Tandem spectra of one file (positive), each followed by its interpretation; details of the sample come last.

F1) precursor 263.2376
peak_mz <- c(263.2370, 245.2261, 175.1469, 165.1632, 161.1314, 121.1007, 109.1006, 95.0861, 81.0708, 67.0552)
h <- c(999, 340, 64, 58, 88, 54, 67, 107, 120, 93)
assignment <- c("C18H31O+ (precursor)", "C18H29+ (H2O lost)", "C13H19+ (C5H12O lost)", "C12H21+ (C6H10O lost)", "C12H17+", "C9H13+", "C8H13+", "C7H11+", "C6H9+", "C5H7+")
Interpretation: Composition C18H31O+; not identified further. Estimated probability 1.00. Eluted at 10.2 min.

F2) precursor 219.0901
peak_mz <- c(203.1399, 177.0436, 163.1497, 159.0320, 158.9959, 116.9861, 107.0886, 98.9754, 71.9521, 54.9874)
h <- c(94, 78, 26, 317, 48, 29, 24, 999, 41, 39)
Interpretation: Reads as metal adduct ion. Estimated probability 0.71. Eluted at 9.8 min.

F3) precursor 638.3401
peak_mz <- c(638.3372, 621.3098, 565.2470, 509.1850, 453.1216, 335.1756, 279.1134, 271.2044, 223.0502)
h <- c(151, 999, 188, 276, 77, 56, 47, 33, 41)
assignment <- c("C33H54NO7P2+ (precursor)", "C33H51O7P2+ (NH3 lost)", "C29H43O7P2+ (C4H11N lost)", "C25H35O7P2+", "C21H27O7P2+", NA, NA, NA, NA)
Interpretation: Best ion formula, uncertain: C33H54NO7P2+. Estimated probability 0.59. Eluted at 4.6 min.
Candidates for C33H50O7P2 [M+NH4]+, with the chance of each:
  39% CC(C)(C)c1ccc(OP2OCC3(CO2)COP(=O)(Oc2ccc(C(C)(C)C)cc2C(C)(C)C)OC3)c(C(C)(C)C)c1
  61% not listed

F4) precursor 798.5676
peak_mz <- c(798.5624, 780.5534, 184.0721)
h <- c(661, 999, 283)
assignment <- c("C44H81NO9P+ (precursor)", "C44H79NO8P+ (H2O lost)", "C5H15NO4P+")
Interpretation: Best ion formula, uncertain: C44H81NO9P+. Estimated probability 0.53. Eluted at 4.6 min.

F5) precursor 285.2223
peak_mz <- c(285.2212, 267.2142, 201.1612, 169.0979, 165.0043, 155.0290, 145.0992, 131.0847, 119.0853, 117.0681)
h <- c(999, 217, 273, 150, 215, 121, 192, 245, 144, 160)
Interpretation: Composition C20H29O+; not identified further. Eluted at 9.5 min.

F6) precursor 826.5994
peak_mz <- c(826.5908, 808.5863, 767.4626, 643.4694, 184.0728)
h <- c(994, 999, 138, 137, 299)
assignment <- c("C46H85NO9P+ (precursor)", "C46H83NO8P+ (H2O lost)", NA, "C36H68O7P+", "C5H15NO4P+")
Interpretation: Likely formula C46H84NO9P ([M+H]+, ion C46H85NO9P+). Class: Glycerophospholipids. A better scan would help confirm this. Estimated probability 0.79. Eluted at 5.7 min.

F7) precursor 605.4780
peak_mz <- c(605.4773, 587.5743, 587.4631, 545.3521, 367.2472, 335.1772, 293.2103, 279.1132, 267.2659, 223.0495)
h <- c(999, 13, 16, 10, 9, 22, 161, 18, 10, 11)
assignment <- c("C37H65O6+ (precursor)", NA, "C37H63O5+ (H2O lost)", NA, "C21H35O5+", NA, "C18H29O3+", NA, "C18H35O+", NA)
Interpretation: Best ion formula, uncertain: C37H65O6+. A better scan would help confirm this. Estimated probability 0.73. Eluted at 8.8 min.

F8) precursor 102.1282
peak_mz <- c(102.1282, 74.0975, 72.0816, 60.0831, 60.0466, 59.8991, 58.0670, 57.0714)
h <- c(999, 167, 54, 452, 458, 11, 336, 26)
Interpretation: Best ion formula, uncertain: C6H16N+. Some main peaks are unassigned, so the spectrum may be mixed. Eluted at 11.3 min.

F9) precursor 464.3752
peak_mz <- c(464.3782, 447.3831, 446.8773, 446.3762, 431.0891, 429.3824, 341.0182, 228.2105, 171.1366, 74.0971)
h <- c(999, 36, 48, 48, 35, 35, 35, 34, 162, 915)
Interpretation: Tentative formulas, best first: C28H50NO4+, score 0.56. The first would be C28H49NO4 as [M+H]+. If C28H50NO4+: fragment formulas: 171.1366 C10H19O2+, 74.0971 C4H12N+. Eluted at 3.9 min.

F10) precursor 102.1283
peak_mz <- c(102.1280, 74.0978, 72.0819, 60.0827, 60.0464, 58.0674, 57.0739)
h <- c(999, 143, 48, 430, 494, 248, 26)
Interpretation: Best ion formula, uncertain: C6H16N+. Some main peaks are unassigned, so the spectrum may be mixed. Eluted at 9.6 min.

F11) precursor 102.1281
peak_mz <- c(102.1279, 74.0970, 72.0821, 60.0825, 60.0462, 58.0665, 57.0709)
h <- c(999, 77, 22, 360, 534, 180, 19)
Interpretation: Best ion formula, uncertain: C6H16N+. Eluted at 8.4 min.

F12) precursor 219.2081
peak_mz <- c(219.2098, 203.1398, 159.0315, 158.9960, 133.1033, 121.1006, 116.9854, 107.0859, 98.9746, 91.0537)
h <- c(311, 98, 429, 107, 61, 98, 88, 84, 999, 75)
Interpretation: No annotation. Eluted at 10.5 min.

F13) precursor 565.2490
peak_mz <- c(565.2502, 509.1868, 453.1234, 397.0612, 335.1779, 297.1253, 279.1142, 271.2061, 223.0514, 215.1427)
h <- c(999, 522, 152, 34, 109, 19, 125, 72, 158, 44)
assignment <- c("C29H43O7P2+ (precursor)", "C25H35O7P2+ (C4H8 lost)", "C21H27O7P2+", "C17H19O7P2+", NA, NA, NA, "C19H27O+", "C11H12O3P+", "C15H19O+")
Interpretation: Best ion formula, uncertain: C29H43O7P2+. Estimated probability 0.58. Eluted at 4.8 min.

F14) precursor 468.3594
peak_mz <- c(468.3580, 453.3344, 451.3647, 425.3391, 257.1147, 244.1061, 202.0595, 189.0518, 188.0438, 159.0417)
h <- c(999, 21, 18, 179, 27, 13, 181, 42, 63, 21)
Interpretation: Tentative formulas, best first: C29H46N3O2+, score 0.29. Eluted at 11.9 min.

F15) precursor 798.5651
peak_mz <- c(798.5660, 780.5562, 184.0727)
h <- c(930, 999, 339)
assignment <- c("C44H81NO9P+ (precursor)", "C44H79NO8P+ (H2O lost)", "C5H15NO4P+")
Interpretation: Likely formula C44H80NO9P ([M+H]+, ion C44H81NO9P+). Estimated probability 0.89. Eluted at 5.0 min.

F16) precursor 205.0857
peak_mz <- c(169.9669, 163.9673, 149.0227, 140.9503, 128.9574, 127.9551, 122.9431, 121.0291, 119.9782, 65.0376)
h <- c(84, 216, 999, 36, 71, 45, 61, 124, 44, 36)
assignment <- c(NA, NA, "C8H5O3+ (C4H8 lost)", NA, NA, NA, NA, "C7H5O2+ (C5H8O lost)", NA, NA)
Interpretation: [M+H-H2O]+ of C12H14O4; probably Monobutyl phthalate, CCCCOC(=O)c1ccccc1C(=O)O or a near isomer. Estimated probability 0.83. Eluted at 11.5 min.
Candidates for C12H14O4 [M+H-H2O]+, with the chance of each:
  39% Monobutyl phthalate, CCCCOC(=O)c1ccccc1C(=O)O
  61% not listed

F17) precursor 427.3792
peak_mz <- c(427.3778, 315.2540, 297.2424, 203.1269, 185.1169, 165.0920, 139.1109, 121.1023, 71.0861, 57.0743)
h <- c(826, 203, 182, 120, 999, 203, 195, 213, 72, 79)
assignment <- c("C26H51O4+ (precursor)", "C18H35O4+", "C18H33O3+", "C10H19O4+", "C10H17O3+", NA, "C9H15O+", NA, "C5H11+", NA)
Interpretation: Likely formula C26H50O4 ([M+H]+, ion C26H51O4+). Estimated probability 0.95. Eluted at 5.8 min.
Candidates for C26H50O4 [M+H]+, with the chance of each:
  7% bis (2ethylhexyl) sebacate, CCCCC(CC)COC(=O)CCCCCCCCC(=O)OCC(CC)CCCC
  6% Dioctyl sebacate, CCCCCCCCOC(=O)CCCCCCCCC(=O)OCCCCCCCC
  87% not listed

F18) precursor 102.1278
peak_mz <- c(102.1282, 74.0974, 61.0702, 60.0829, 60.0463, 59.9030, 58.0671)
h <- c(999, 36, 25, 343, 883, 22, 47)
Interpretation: Best ion formula, uncertain: C6H16N+. Eluted at 4.3 min.

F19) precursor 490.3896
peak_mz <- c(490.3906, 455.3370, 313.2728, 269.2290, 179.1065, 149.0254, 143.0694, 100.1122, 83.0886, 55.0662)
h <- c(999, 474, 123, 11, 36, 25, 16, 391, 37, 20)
assignment <- c("C30H52NO4+ (precursor)", NA, "C19H37O3+", NA, "C11H15O2+", NA, NA, "C6H14N+", NA, NA)
Interpretation: Likely formula C30H51NO4 ([M+H]+, ion C30H52NO4+). Estimated probability 0.74. Eluted at 3.4 min.

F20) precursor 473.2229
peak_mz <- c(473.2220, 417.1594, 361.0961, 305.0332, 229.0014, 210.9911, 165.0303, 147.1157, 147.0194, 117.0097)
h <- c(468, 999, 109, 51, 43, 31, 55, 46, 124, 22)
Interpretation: Precursor loses C4H8 to 417.1594. Tentative formulas, best first: C23H39O6P2+, score 0.25. Eluted at 4.5 min.

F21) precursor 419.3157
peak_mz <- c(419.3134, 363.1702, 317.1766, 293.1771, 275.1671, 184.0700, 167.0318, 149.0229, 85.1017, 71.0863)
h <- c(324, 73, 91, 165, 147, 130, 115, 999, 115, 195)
assignment <- c("C26H43O4+ (precursor)", NA, NA, NA, NA, NA, NA, "C8H5O3+", "C6H13+", "C5H11+")
Interpretation: Best ion formula, uncertain: C26H43O4+. A better scan would help confirm this. Estimated probability 0.82. Eluted at 4.3 min.
Candidates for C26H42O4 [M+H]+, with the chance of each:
  17% Diisononyl phthalate, CC(C)CCCCCCOC(=O)c1ccccc1C(=O)OCCCCCCC(C)C
  4% bis(3,4,4-trimethylhexyl) benzene-1,2-dicarboxylate, CCC(C)(C)C(C)CCOC(=O)c1ccccc1C(=O)OCCC(C)C(C)(C)CC
  79% not listed

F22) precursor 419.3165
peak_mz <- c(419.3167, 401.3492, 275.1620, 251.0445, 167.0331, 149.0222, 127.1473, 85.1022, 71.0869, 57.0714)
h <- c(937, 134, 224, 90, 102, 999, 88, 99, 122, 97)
assignment <- c("C26H43O4+ (precursor)", NA, "C17H23O3+", NA, "C8H7O4+", "C8H5O3+", "C9H19+", "C6H13+", NA, NA)
Interpretation: [M+H]+ of C26H42O4; probably Diisononyl phthalate, CC(C)CCCCCCOC(=O)c1ccccc1C(=O)OCCCCCCC(C)C or a near isomer. Class: Benzene and substituted derivatives. Estimated probability 0.74. Eluted at 4.4 min.
Candidates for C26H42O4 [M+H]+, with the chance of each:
  74% Diisononyl phthalate, CC(C)CCCCCCOC(=O)c1ccccc1C(=O)OCCCCCCC(C)C
  8% Bis(3,5,5-trimethylhexyl) phthalate, CC(CCOC(=O)c1ccccc1C(=O)OCCC(C)CC(C)(C)C)CC(C)(C)C
  18% not listed

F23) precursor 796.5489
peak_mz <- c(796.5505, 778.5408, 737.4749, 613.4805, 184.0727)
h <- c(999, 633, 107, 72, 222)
assignment <- c("C44H79NO9P+ (precursor)", "C44H77NO8P+ (H2O lost)", "C41H70O9P+ (C3H9N lost)", NA, "C5H15NO4P+")
Interpretation: Best ion formula, uncertain: C44H79NO9P+. Estimated probability 0.58. Eluted at 4.2 min.

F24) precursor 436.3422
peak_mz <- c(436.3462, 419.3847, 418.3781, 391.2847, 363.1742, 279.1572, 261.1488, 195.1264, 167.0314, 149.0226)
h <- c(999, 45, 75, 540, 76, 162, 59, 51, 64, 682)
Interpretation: Precursor loses C2H7N to 391.2847. Eluted at 3.4 min.

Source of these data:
This injection: run type: pooled QC
Title: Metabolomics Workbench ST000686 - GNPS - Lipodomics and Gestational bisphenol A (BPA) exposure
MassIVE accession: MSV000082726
